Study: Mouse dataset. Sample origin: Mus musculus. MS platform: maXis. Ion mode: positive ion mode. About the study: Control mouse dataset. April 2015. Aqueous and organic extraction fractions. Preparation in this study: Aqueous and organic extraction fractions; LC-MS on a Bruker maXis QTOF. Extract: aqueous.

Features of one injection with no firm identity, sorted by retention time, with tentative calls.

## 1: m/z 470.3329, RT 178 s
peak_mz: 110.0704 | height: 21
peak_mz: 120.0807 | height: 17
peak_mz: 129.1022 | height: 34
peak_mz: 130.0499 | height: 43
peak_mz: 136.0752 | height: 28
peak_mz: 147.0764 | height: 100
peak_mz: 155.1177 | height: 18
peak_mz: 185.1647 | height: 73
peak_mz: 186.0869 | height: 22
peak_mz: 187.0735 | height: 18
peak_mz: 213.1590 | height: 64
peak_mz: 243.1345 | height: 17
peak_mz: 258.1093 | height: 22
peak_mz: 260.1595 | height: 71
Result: Small ions: 130.0499 C5H8NO3+, 110.0704 C5H8N3+.

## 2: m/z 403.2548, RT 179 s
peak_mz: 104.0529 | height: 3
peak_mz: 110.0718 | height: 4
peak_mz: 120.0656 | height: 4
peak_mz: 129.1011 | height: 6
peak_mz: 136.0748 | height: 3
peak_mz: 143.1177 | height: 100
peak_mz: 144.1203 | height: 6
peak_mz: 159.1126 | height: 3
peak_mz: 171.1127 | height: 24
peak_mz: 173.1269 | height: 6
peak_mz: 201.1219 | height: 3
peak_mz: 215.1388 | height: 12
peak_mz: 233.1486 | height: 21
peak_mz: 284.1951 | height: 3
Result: Likely formula C18H34N4O6 ([M+H]+, ion C18H35N4O6+). This scan alone may not settle the call.
Peak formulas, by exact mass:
110.0718 C5H8N3+
143.1177 C7H15N2O+
171.1127 C8H15N2O2+
215.1388 C10H19N2O3+ loss of C8H16N2O3
233.1486 C10H21N2O4+ loss of C8H14N2O2

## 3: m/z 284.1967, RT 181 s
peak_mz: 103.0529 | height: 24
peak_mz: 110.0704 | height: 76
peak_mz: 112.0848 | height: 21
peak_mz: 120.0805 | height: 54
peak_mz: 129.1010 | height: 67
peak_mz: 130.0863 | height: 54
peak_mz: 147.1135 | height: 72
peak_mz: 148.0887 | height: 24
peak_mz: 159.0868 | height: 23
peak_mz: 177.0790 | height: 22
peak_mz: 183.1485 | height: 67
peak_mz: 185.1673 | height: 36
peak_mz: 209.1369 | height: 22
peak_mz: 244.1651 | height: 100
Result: Small ions: 130.0863 C6H12NO2+, 110.0704 C5H8N3+. Candidate ion formulas, none certain: C14H26N3O3+ 0.21.

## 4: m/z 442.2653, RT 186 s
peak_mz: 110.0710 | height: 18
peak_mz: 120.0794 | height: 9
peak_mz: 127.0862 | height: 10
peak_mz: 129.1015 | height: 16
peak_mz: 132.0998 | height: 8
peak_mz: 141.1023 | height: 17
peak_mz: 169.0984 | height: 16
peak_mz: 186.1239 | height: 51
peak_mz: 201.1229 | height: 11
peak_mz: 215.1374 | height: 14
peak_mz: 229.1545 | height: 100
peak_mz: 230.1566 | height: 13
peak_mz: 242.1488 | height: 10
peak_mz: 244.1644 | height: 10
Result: Likely formula C20H35N5O6 ([M+H]+, ion C20H36N5O6+).
Peak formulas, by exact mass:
110.0710 C5H8N3+
127.0862 C6H11N2O+
141.1023 C7H13N2O+
186.1239 C8H16N3O2+
201.1229 C9H17N2O3+
229.1545 C11H21N2O3+
242.1488 C11H20N3O3+
244.1644 C11H22N3O3+ loss of C9H14N2O3
Chance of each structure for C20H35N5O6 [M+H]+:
CCC(C)C(NC(=O)C1CCCN1C(=O)C(NC(=O)C(N)CC(N)=O)C(C)C)C(=O)O (in silico): 0.11
CC(C)CC(NC(=O)C1CCCN1C(=O)C(NC(=O)C(N)CC(N)=O)C(C)C)C(=O)O (in silico): 0.07
none of these: 0.82

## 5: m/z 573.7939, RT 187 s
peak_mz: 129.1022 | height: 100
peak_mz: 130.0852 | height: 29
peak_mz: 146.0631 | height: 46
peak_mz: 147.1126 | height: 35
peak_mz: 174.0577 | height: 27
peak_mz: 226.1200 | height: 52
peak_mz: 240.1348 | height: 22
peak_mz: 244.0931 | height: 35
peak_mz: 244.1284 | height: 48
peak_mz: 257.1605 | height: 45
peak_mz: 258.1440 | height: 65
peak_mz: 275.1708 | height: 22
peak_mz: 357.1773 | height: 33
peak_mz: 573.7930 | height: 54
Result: Unassigned.

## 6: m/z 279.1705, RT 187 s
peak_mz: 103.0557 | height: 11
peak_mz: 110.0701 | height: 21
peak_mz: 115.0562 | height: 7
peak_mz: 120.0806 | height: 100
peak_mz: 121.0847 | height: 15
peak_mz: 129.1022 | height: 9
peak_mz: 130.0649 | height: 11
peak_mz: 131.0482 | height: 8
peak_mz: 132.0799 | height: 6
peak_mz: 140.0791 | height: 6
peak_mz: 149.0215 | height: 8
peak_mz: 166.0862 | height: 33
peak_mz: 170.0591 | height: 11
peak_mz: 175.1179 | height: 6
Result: Likely formula C15H22N2O3 ([M+H]+, ion C15H23N2O3+).
Peak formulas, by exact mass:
130.0649 C9H8N+ loss of C6H15NO3
131.0482 C9H7O+ loss of C6H16N2O2
132.0799 C9H10N+ loss of C6H13NO3
166.0862 C9H12NO2+ loss of C6H11NO

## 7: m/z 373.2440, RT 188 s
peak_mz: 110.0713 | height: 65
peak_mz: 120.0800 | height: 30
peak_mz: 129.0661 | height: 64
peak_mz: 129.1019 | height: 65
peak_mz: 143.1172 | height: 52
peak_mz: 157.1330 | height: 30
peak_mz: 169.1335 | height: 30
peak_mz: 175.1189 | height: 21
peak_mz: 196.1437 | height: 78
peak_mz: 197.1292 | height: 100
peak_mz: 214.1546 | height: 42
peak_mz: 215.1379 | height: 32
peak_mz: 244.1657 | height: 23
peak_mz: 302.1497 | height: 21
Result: Candidate ion formulas, none certain: C17H33N4O5+ 0.77. The first would be C17H32N4O5 as [M+H]+. Assuming C17H33N4O5+: main product ions: 244.1657 C11H22N3O3+, 215.1379 C10H19N2O3+, 214.1546 C10H20N3O2+, 197.1292 C10H17N2O2+, 196.1437 C10H18N3O+, 175.1189 C6H15N4O2+, 169.1335 C9H17N2O+, 157.1330 C8H17N2O+, 143.1172 C7H15N2O+, 129.0661 C5H9N2O2+, 110.0713 C5H8N3+.

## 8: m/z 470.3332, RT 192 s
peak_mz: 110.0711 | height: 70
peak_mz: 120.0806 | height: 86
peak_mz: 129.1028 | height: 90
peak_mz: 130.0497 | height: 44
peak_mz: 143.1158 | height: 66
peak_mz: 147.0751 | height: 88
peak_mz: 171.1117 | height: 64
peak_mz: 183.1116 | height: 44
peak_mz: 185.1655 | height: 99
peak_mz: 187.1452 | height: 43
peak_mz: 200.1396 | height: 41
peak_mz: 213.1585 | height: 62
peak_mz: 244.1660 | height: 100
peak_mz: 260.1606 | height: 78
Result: Small ions: 147.0751 C5H11N2O3+, 130.0497 C5H8NO3+.

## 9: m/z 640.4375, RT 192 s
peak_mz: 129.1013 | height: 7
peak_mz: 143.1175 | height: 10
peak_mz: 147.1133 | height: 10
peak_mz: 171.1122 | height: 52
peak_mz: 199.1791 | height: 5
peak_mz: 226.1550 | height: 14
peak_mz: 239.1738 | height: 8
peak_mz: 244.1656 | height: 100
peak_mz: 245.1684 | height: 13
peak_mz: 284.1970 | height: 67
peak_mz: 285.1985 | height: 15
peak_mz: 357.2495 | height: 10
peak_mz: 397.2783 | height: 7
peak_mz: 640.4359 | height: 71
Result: Likely formula C31H57N7O7 ([M+H]+, ion C31H58N7O7+).
Peak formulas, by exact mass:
143.1175 C7H15N2O+
147.1133 C6H15N2O2+
171.1122 C8H15N2O2+
199.1791 C11H23N2O+
226.1550 C11H20N3O2+
244.1656 C11H22N3O3+
284.1970 C14H26N3O3+
357.2495 C17H33N4O4+
640.4359 precursor

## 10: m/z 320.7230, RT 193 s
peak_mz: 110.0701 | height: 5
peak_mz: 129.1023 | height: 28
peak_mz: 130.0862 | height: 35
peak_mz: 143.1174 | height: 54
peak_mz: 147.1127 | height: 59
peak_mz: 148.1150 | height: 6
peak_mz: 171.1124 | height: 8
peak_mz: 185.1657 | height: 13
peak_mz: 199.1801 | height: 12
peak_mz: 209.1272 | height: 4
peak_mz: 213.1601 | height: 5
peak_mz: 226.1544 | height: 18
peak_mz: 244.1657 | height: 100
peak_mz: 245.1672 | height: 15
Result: Unknown.

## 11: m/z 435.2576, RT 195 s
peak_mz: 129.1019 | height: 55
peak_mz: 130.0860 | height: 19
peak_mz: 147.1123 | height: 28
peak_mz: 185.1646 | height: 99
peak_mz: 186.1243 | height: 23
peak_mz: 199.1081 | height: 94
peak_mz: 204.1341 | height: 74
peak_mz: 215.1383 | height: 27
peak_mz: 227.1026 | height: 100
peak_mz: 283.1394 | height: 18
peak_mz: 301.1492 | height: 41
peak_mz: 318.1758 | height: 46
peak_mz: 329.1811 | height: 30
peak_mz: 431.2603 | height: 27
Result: Small ions: 147.1123 C6H15N2O2+.

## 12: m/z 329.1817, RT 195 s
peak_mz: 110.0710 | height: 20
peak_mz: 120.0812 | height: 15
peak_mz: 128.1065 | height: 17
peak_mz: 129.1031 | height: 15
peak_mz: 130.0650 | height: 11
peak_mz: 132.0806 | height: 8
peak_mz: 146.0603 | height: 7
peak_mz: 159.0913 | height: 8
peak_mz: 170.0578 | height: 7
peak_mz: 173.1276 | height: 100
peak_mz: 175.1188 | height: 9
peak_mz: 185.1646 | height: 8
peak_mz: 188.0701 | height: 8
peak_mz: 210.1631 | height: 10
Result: Small ions: 159.0913 C10H11N2+, 132.0806 C9H10N+, 130.0650 C9H8N+. Candidate ion formulas, none certain: C14H25N4O5+ 0.11.

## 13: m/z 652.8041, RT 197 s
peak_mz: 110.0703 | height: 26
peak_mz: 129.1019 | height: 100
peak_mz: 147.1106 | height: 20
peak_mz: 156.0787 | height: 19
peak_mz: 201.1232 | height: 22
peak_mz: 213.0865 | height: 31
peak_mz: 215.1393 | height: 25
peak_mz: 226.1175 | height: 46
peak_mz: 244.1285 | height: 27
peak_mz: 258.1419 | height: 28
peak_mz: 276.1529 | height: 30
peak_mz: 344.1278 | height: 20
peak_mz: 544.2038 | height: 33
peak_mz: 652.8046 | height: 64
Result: Small ions: 110.0703 C5H8N3+.

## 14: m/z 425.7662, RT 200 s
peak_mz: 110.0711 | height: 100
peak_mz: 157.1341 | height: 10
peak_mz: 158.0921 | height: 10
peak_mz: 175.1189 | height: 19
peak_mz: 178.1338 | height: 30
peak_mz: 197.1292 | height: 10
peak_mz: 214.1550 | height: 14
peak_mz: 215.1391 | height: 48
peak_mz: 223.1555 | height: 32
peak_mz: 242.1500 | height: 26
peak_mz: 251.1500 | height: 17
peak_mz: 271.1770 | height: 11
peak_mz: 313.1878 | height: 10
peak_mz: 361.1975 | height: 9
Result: Small ions: 157.1341 C8H17N2O+.

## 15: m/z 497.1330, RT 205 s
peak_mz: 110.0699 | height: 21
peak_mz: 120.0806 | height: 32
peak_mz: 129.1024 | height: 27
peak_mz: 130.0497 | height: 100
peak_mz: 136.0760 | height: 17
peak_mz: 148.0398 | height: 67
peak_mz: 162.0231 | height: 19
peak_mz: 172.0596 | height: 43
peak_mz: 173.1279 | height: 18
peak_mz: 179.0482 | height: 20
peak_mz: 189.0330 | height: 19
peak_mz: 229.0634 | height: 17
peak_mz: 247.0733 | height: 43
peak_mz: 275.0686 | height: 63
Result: Best ion formula, uncertain: C20H25N4O9S+.
Peak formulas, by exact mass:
130.0497 C5H8NO3+
136.0760 C8H10NO+
148.0398 C8H6NO2+
172.0596 C7H10NO4+
173.1279 C8H17N2O2+
